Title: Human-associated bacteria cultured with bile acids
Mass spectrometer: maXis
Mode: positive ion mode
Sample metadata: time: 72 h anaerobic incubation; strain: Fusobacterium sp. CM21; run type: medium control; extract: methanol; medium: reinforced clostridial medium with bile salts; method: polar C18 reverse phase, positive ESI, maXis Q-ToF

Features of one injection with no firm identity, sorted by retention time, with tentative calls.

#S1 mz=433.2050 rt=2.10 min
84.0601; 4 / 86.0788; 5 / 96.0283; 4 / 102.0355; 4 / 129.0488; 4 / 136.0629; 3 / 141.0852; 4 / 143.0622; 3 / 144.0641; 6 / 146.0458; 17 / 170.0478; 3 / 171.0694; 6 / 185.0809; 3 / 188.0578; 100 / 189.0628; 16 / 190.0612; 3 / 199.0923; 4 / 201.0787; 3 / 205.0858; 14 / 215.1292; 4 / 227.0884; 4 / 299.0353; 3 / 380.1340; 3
Ion formula probably C19H30N4NaO6+. Another ion of the same compound would help confirm this. Confidence 0.63.
Peaks: m/z 227.0884 C9H16NaO5+; m/z 205.0858 C12H13O3+; m/z 188.0578 C10H8N2O2+•; m/z 146.0458 C6H7N2NaO+•

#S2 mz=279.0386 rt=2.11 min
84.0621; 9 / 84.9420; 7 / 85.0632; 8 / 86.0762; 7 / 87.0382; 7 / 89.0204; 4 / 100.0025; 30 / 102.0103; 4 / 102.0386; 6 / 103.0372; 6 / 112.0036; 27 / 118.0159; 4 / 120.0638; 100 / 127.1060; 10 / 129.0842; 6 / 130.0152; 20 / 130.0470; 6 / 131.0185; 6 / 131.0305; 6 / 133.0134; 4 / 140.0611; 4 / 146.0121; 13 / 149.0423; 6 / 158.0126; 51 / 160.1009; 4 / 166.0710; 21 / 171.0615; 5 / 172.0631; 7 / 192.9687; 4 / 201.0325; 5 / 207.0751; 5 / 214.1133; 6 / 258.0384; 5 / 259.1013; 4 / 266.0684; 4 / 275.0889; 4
By mass alone: 112.0036 C4H2NO3+, 100.0025 C3H2NO3+.

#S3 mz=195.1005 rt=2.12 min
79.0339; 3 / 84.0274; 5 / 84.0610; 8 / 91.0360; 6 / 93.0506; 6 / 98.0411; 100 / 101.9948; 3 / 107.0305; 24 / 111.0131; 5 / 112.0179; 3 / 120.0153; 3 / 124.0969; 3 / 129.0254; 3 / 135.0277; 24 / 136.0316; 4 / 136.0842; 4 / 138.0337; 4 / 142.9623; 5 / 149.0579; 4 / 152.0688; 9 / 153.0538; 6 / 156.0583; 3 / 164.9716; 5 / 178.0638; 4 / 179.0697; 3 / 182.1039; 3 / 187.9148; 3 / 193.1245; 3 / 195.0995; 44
Ion formula probably C11H15O3+. A better scan would help confirm this. Some main peaks are unassigned, so the spectrum may be mixed.

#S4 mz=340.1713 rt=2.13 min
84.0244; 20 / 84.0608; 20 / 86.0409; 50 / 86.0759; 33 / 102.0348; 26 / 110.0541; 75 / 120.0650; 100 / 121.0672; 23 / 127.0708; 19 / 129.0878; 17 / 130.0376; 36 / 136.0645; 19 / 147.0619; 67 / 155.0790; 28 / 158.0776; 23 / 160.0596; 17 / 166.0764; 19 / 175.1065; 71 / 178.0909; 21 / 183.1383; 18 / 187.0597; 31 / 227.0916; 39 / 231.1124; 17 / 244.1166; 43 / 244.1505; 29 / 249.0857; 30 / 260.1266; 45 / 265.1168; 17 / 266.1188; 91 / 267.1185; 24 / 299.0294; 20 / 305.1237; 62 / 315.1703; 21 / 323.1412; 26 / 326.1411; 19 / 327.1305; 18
By mass alone: 120.0650 C4H10NO3+, 102.0348 C7H4N+.

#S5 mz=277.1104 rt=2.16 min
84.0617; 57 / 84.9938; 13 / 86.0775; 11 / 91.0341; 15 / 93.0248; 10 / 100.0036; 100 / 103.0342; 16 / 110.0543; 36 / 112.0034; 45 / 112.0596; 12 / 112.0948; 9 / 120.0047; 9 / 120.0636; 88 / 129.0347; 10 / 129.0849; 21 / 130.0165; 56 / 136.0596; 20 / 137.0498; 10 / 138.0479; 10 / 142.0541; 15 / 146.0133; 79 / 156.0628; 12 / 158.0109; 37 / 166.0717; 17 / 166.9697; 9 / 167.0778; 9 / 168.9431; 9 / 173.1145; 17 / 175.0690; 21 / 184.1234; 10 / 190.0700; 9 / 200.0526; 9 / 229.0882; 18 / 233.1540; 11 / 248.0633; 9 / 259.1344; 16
No confident match or formula.

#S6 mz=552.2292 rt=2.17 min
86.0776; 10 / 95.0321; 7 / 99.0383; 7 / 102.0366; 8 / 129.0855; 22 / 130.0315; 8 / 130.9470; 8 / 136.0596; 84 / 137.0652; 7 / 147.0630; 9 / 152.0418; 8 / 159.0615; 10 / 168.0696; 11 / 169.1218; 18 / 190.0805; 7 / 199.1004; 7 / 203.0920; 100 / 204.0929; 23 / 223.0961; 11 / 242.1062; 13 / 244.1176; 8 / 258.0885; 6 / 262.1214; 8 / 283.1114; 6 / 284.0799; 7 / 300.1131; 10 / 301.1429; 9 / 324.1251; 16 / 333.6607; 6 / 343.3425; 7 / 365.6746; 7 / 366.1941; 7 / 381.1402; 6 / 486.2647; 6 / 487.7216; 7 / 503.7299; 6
Ion formula probably C24H34N5O10+. A better scan would help confirm this. Confidence 0.69.
Peaks: m/z 381.1402 C16H21N4O7+; m/z 324.1251 C22H16N2O+•; m/z 300.1131 C19H14N3O+; m/z 283.1114 C21H15O+; m/z 244.1176 C11H18NO5+; m/z 242.1062 C14H14N2O2+•; m/z 223.0961 C12H15O4+; m/z 169.1218 C10H17O2+; m/z 136.0596 C4H10NO4+

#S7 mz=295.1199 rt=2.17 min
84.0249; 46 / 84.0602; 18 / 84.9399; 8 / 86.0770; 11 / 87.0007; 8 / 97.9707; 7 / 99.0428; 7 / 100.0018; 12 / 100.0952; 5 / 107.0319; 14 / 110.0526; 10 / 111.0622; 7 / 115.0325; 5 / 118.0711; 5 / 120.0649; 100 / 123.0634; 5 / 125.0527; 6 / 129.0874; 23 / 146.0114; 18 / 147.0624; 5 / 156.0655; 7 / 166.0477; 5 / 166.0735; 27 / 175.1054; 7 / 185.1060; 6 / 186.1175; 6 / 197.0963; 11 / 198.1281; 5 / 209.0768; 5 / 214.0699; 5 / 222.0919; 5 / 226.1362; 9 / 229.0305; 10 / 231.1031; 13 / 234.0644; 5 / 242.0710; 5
Neutral losses: CH2O2 + H2O to 231.1031.

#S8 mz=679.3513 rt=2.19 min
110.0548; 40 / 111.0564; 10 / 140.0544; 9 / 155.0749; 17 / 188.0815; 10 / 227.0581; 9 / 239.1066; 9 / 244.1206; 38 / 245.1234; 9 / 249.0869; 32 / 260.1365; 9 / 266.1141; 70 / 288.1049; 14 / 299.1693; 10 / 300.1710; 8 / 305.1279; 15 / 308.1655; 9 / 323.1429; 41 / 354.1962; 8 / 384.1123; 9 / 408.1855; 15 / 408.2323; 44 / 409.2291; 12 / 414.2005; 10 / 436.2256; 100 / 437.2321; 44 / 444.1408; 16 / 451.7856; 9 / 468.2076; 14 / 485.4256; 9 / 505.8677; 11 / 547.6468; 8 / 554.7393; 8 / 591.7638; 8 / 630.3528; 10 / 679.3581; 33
Ion formula probably C29H47N10O9+. A better scan would help confirm this. Confidence 0.79.
Structure candidates for C29H46N10O9 [M+H]+, most likely first: CC(C)CC(NC(=O)CNC(=O)C(CCC(N)=O)NC(=O)C(N)Cc1cnc[nH]1)C(=O)N1CCCC1C(=O)NC(CCC(N)=O)C(=O)O: 28%; CC(NC(=O)C(NC(=O)C(Cc1cnc[nH]1)NC(=O)C(N)CCC(N)=O)C(C)C)C(=O)N1CCCC1C(=O)NC(CCC(N)=O)C(=O)O (in silico): 5%; something else: 67%
Peaks: m/z 679.3581 C29H47N10O9+ (precursor); m/z 468.2076 C20H30N5O8+; m/z 444.1408 C21H22N3O8+; m/z 308.1655 C20H22NO2+; m/z 300.1710 C17H22N3O2+; m/z 239.1066 C16H15O2+; m/z 188.0815 C10H10N3O+; m/z 140.0544 C3H10NO5+

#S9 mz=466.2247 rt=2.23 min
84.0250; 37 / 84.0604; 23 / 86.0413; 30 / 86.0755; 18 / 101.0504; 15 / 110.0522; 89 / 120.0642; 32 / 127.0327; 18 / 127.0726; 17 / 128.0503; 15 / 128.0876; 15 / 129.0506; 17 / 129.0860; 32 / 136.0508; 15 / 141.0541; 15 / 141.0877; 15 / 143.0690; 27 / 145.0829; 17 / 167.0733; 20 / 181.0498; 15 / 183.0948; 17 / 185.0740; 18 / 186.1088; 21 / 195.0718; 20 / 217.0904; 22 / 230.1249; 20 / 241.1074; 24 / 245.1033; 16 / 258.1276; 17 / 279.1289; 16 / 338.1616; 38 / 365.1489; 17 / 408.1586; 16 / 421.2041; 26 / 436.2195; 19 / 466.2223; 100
Neutral losses: CH3NO to 421.2041. By mass alone: 128.0503 C9H6N+.

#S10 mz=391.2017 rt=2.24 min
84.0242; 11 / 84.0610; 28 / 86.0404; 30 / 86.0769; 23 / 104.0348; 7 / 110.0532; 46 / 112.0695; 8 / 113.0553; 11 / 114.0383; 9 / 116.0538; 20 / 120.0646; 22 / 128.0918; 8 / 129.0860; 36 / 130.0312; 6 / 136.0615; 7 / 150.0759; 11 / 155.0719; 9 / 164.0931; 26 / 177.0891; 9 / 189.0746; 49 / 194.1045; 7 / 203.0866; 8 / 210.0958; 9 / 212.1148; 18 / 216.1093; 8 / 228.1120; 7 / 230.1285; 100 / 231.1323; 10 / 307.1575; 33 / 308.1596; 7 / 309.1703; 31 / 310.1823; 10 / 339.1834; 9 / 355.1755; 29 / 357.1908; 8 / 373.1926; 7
By mass alone: 120.0646 C4H10NO3+, 104.0348 C3H6NO3+.

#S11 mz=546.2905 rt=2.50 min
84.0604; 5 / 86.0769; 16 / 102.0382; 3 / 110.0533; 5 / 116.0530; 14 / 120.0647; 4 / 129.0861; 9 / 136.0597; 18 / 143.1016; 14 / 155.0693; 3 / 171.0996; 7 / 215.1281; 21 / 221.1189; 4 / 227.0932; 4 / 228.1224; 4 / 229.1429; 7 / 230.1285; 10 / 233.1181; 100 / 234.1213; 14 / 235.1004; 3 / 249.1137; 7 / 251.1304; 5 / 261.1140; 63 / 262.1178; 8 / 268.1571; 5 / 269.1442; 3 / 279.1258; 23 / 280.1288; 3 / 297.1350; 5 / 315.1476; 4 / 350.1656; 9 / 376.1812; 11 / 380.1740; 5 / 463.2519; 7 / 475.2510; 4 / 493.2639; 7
Ion formula probably C26H44NO11+. Confidence 0.53.
Peaks: m/z 493.2639 C23H41O11+ (C3H3N lost); m/z 463.2519 C22H39O10+ (C4H5NO lost); m/z 376.1812 C13H30NO11+; m/z 297.1350 C15H21O6+; m/z 279.1258 C18H17NO2+•; m/z 261.1140 C18H15NO+•; m/z 233.1181 C14H17O3+; m/z 229.1429 C12H21O4+; m/z 215.1281 C11H19O4+

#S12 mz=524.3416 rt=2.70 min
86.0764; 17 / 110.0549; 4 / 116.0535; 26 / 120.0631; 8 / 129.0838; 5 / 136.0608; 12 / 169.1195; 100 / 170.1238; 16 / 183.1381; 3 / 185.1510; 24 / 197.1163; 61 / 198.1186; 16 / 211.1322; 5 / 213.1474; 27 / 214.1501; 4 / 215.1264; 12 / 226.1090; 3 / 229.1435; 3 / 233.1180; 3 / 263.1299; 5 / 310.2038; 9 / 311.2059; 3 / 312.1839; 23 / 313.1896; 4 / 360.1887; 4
Ion formula probably C26H46N5O6+. A better scan would help confirm this.

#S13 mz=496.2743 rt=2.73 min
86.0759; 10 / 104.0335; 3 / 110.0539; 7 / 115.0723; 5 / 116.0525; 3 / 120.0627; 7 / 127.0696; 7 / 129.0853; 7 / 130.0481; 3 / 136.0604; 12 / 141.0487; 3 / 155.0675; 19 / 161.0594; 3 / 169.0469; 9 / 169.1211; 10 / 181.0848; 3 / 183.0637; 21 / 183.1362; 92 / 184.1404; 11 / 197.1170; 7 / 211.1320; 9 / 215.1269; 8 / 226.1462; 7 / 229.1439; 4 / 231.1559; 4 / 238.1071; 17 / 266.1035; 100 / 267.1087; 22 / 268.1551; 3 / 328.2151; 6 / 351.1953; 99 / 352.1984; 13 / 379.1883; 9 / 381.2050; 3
Ion formula probably C23H38N5O7+. A better scan would help confirm this. Confidence 0.65.
Peaks: m/z 351.1953 C21H25N3O2+•; m/z 238.1071 C12H16NO4+; m/z 215.1269 C11H19O4+; m/z 211.1320 C12H19O3+; m/z 197.1170 C11H17O3+; m/z 183.0637 C7H9N3O3+•; m/z 136.0604 C4H10NO4+

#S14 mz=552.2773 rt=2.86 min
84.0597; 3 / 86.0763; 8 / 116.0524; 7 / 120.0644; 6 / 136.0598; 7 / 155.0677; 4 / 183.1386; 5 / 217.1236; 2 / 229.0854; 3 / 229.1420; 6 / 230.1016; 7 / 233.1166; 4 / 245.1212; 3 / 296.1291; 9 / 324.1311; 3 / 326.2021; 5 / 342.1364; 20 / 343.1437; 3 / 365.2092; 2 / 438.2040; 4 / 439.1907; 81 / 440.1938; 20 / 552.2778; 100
Ion formula probably C27H39N5NaO6+. A better scan would help confirm this.

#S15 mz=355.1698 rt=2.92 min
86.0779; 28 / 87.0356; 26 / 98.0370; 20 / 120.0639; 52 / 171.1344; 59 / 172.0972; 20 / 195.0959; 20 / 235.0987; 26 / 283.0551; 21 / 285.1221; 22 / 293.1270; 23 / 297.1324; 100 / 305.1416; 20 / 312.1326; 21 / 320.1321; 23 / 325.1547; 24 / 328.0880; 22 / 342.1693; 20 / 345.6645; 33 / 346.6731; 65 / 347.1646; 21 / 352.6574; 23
Neutral losses: H2O + NH3 to 320.1321. By mass alone: 172.0972 C8H14NO3+.

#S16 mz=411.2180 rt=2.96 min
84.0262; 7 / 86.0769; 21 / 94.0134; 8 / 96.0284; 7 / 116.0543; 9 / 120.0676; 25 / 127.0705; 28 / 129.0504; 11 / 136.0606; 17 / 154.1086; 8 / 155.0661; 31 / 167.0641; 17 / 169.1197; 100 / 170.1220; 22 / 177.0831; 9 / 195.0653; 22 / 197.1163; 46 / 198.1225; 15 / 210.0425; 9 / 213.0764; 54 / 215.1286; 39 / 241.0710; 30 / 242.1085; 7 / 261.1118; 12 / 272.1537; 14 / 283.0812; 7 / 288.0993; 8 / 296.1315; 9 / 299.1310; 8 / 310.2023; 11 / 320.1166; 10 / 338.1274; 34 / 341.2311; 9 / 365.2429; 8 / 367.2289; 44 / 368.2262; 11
Ion formula probably C23H28FN4O2+. A better scan would help confirm this.
